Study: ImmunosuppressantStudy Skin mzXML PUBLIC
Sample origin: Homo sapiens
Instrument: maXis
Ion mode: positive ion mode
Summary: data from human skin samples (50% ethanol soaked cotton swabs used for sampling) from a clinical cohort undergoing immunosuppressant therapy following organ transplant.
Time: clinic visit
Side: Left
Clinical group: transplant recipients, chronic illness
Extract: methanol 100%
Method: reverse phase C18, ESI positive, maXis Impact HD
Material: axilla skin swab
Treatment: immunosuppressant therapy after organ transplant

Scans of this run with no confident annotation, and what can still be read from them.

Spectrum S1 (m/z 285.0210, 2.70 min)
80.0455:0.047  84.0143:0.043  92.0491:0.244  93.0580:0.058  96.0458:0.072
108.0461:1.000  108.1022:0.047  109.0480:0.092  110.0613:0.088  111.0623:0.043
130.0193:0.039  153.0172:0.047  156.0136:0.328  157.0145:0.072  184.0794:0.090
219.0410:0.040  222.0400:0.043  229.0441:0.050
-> Ion formula C10H10ClN4O2S+; adduct and structure open. This scan alone may not settle the call.

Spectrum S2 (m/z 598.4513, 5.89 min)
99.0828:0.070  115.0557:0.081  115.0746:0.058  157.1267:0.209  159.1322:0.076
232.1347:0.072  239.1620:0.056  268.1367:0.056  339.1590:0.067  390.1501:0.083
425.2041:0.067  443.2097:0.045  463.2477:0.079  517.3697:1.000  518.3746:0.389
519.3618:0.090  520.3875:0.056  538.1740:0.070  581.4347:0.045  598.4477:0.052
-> Ion formula probably C30H64NO10+. The call may need more than this one scan.

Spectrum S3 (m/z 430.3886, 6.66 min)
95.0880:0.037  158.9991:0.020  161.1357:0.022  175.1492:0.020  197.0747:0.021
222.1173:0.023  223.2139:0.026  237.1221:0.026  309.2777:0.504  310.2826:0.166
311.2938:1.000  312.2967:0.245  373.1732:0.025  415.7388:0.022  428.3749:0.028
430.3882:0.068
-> Tentatively bis(2-hydroxyethyl)-methyl-(2-octadecanoyloxyethyl)azanium, CCCCCCCCCCCCCCCCCC(=O)OCC[N+](C)(CCO)CCO or a related isomer (C25H52NO4, [M]+). This scan alone may not settle the call.
Peak assignments: m/z 430.3882 C25H52NO4+ (precursor); m/z 311.2938 C20H39O2+
Chance of each structure: 51% bis(2-hydroxyethyl)-methyl-(2-octadecanoyloxyethyl)azanium, CCCCCCCCCCCCCCCCCC(=O)OCC[N+](C)(CCO)CCO as [M]+; 3% 2-(2-prop-2-enoxyethoxy)ethyl octadecanoate, C=CCOCCOCCOC(=O)CCCCCCCCCCCCCCCCC as [M+NH4]+; 3% 2-[2-[2-(methylamino)ethoxy]ethoxy]ethyl octadecanoate, CCCCCCCCCCCCCCCCCC(=O)OCCOCCOCCNC as [M+H]+; 43% none of these

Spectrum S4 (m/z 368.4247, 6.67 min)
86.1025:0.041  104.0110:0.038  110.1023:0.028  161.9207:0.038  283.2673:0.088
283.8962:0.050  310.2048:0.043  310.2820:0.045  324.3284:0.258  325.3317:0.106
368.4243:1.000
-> Ion formula probably C25H54N+.

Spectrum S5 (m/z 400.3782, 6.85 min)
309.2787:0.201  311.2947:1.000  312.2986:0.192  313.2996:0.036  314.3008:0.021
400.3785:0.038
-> Ion formula probably C24H50NO3+. This scan alone may not settle the call.
Peak assignments: m/z 400.3785 C24H50NO3+ (precursor); m/z 311.2947 C20H39O2+ (C4H11NO lost)

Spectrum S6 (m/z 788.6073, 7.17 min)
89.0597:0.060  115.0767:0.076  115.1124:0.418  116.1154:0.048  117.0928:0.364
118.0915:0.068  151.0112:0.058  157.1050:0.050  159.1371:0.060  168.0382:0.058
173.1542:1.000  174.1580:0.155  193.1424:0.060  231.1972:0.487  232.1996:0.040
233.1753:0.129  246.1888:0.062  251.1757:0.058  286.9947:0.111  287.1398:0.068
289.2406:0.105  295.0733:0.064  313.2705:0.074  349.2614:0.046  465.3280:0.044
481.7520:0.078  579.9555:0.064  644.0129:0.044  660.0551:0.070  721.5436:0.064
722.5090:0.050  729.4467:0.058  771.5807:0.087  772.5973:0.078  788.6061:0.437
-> Ion formula probably C40H86NO13+. Likely class: Organooxygen compounds.
Peak assignments: m/z 788.6061 C40H86NO13+ (precursor); m/z 771.5807 C40H83O13+ (NH3 lost); m/z 721.5436 C39H77O11+ (CH9NO2 lost); m/z 289.2406 C19H31NO+•; m/z 233.1753 C12H25O4+; m/z 231.1972 C16H25N+•; m/z 193.1424 C9H21O4+; m/z 159.1371 C9H19O2+; m/z 115.1124 C7H15O+; m/z 89.0597 C4H9O2+
Chance of each structure for C40H82O13 [M+NH4]+: 10% CCCCOCC(C)OCC(C)OCC(C)OCC(C)OCC(C)OCC(C)OCC(C)OCC(C)OCC(C)OCC(C)OCC(C)OCC(C)O; 90% none of these

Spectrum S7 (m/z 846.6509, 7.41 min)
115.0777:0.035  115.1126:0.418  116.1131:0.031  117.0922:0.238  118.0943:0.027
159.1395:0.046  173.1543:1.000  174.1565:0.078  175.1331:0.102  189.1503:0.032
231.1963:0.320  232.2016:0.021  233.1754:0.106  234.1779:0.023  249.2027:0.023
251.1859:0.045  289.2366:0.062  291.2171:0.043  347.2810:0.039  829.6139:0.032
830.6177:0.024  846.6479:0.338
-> Likely formula C43H88O14 ([M+NH4]+, ion C43H92NO14+).
Peak assignments: m/z 846.6479 C43H92NO14+ (precursor); m/z 291.2171 C15H31O5+; m/z 289.2366 C16H33O4+; m/z 251.1859 C12H27O5+; m/z 233.1754 C12H25O4+; m/z 231.1963 C13H27O3+; m/z 175.1331 C9H19O3+; m/z 115.1126 C7H15O+
Chance of each structure for C43H88O14 [M+NH4]+: 26% CCCCOC(C)COC(C)COC(C)COC(C)COC(C)COC(C)COC(C)COC(C)COC(C)COC(C)COC(C)COC(C)COC(C)CO; 9% CCCCOCC(C)OCC(C)OCC(C)OCC(C)OCC(C)OCC(C)OCC(C)OCC(C)OCC(C)OCC(C)OCC(C)OCC(C)OCC(C)O (in silico); 65% none of these

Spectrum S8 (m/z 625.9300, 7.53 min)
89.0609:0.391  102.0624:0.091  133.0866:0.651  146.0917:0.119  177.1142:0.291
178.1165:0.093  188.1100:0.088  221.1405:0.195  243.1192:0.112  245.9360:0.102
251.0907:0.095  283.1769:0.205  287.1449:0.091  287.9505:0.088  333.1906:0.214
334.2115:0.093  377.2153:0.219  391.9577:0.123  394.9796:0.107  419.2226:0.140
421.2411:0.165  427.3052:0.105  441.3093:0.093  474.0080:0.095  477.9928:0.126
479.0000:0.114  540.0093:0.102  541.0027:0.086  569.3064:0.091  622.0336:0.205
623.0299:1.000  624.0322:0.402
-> Fragments with one fitting formula: 146.0917 C5H12N3O2+, 133.0866 C6H13O3+. Often a marker: 133.0866 (polyethylene glycol unit); isomers are possible.

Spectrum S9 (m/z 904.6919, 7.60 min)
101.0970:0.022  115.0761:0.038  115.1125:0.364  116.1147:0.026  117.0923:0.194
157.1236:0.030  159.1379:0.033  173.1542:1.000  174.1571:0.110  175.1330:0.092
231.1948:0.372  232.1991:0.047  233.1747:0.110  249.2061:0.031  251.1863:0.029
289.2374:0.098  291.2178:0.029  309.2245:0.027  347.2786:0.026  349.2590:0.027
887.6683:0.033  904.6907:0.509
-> Ion formula probably C46H98NO15+.
Peak assignments: m/z 904.6907 C46H98NO15+ (precursor); m/z 289.2374 C16H33O4+; m/z 233.1747 C12H25O4+; m/z 231.1948 C13H27O3+; m/z 175.1330 C9H19O3+; m/z 115.1125 C7H15O+
Chance of each structure for C46H94O15 [M+NH4]+: 43% CCCCOCC(C)OCC(C)OCC(C)OCC(C)OCC(C)OCC(C)OCC(C)OCC(C)OCC(C)OCC(C)OCC(C)OCC(C)OCC(C)OCC(C)O; 9% CCCCOC(C)COC(C)COC(C)COC(C)COC(C)COC(C)COC(C)COC(C)COC(C)COC(C)COC(C)COC(C)COC(C)COC(C)CO; 48% none of these

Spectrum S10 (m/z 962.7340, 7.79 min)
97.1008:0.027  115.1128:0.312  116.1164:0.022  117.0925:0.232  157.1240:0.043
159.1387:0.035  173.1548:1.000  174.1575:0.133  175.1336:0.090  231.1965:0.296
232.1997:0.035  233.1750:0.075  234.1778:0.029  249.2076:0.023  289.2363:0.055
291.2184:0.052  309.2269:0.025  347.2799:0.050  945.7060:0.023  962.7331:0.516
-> Ion formula probably C49H104NO16+.
Peak assignments: m/z 962.7331 C49H104NO16+ (precursor); m/z 347.2799 C19H39O5+; m/z 291.2184 C15H31O5+; m/z 289.2363 C16H33O4+; m/z 233.1750 C12H25O4+; m/z 231.1965 C13H27O3+; m/z 175.1336 C9H19O3+; m/z 115.1128 C7H15O+
Chance of each structure for C49H100O16 [M+NH4]+: 13% CCCCOCC(C)OCC(C)OCC(C)OCC(C)OCC(C)OCC(C)OCC(C)OCC(C)OCC(C)OCC(C)OCC(C)OCC(C)OCC(C)OCC(C)OCC(C)O (in silico); 87% none of these

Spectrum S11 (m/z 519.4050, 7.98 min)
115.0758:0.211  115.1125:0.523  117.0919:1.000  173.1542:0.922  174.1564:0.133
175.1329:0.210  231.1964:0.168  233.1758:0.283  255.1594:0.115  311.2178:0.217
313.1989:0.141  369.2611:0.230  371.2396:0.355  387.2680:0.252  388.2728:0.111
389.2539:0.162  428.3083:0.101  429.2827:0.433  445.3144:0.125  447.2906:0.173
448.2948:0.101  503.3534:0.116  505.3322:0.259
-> Ion formula probably C32H55O5+. This scan alone may not settle the call.
Peak assignments: m/z 255.1594 C14H23O4+; m/z 233.1758 C12H25O4+; m/z 231.1964 C13H27O3+; m/z 175.1329 C9H19O3+; m/z 117.0919 C6H13O2+; m/z 115.1125 C7H15O+; m/z 115.0758 C6H11O2+

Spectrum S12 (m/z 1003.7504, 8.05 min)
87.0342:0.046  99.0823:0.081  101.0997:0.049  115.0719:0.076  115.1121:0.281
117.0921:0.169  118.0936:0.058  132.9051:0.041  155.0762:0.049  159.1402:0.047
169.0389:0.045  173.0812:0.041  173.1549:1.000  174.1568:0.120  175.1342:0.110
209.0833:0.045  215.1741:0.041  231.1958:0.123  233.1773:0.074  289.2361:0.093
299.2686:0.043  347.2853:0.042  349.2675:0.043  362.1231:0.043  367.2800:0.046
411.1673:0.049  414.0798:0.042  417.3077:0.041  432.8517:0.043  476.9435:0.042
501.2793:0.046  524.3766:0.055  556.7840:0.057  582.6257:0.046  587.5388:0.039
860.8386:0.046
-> Fragments with one fitting formula: 117.0921 C6H13O2+, 115.1121 C7H15O+.

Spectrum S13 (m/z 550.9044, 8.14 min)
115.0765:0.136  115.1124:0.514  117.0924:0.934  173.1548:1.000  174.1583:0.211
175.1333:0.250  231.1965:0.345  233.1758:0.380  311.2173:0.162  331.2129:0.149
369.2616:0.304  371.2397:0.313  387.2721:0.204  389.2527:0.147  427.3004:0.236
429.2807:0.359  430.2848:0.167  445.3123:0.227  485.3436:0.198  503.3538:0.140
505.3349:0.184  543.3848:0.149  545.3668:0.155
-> Fragments with one fitting formula: 115.1124 C7H15O+.

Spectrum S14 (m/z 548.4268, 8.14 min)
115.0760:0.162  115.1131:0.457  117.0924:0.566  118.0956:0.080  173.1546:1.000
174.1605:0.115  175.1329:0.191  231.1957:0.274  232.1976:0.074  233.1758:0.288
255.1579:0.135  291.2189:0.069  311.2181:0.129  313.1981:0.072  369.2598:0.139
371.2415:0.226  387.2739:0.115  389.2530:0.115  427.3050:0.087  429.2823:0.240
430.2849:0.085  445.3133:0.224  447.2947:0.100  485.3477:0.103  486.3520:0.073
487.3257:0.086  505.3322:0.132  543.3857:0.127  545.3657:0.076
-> Fragments with one fitting formula: 115.0760 C6H11O2+.

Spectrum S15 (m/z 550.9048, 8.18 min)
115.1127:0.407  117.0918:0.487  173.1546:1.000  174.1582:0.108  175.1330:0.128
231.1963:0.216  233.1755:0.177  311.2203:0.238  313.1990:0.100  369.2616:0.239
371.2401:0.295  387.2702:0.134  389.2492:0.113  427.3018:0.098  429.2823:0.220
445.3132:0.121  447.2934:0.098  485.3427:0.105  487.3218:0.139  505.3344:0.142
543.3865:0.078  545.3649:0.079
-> Fragments with one fitting formula: 117.0918 C6H13O2+, 115.1127 C7H15O+.

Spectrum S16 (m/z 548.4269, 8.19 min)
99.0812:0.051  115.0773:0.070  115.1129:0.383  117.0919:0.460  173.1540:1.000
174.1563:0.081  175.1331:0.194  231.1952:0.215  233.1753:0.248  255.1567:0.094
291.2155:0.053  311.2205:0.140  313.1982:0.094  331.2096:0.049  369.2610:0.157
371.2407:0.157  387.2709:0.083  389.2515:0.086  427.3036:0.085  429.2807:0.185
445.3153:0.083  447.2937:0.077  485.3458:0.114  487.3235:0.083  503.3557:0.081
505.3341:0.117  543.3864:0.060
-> Fragments with one fitting formula: 117.0919 C6H13O2+, 99.0812 C6H11O+.
